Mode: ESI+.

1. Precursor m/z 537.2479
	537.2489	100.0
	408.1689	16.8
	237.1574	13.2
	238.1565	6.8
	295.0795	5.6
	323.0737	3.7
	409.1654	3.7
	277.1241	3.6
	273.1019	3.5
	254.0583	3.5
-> [M+Na]+ of C30H34N4O4; a weak lead is CCC(C)C(NC(=O)C1Cc2c([nH]c3ccccc23)C2c3ccccc3C(=O)N12)C(=O)NCC1CCCO1 or something close to it. RT 301 s.
Fragment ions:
537.2489: C30H34N4NaO4+ precursor
277.1241: C19H17O2+
Ranked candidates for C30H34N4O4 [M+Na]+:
CCC(C)C(NC(=O)C1Cc2c([nH]c3ccccc23)C2c3ccccc3C(=O)N12)C(=O)NCC1CCCO1: 0.43
CC(C)CC(NC(=O)C1Cc2c([nH]c3ccccc23)C2c3ccccc3C(=O)N12)C(=O)NCC1CCCO1: 0.06
not listed: 0.51

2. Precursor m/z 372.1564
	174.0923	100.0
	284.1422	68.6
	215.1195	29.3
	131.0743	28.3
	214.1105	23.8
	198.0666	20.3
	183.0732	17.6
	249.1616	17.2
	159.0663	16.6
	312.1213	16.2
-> [M+H]+ of C19H21N3O5; probably COC(=O)C(C)N1C(=O)N2CCc3c([nH]c4ccc(OC)cc34)C2(C)C1=O or a near isomer. RT 299 s.
Fragment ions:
312.1213: C18H18NO4+ (CH4N2O lost)
284.1422: C16H18N3O2+ (C3H4O3 lost)
215.1195: C13H15N2O+
198.0666: C11H8N3O+
174.0923: C11H12NO+
159.0663: C7H11O4+
Ranked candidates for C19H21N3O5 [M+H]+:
COC(=O)C(C)N1C(=O)N2CCc3c([nH]c4ccc(OC)cc34)C2(C)C1=O: 0.71
not listed: 0.29

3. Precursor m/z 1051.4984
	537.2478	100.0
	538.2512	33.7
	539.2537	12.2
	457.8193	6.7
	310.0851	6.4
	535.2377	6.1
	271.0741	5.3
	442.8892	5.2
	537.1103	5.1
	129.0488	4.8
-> Ion formula C60H68N8NaO8+; adduct and structure open. Another ion of the same compound would help confirm this. Some main peaks are unassigned, so the spectrum may be mixed. RT 301 s.

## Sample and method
MS platform: maXis
Study design: Spectral library of NIH Natural Product Library compounds, each acquired as a single pure compound at 10 µM in methanol by LC-MS/MS. There is no biological comparison; the runs serve as reference spectra.
Method: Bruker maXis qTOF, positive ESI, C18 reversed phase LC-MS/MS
Run type: standard
Material: natural product library compound MLS001141389
Data set: NIH Natural Products Library
Repository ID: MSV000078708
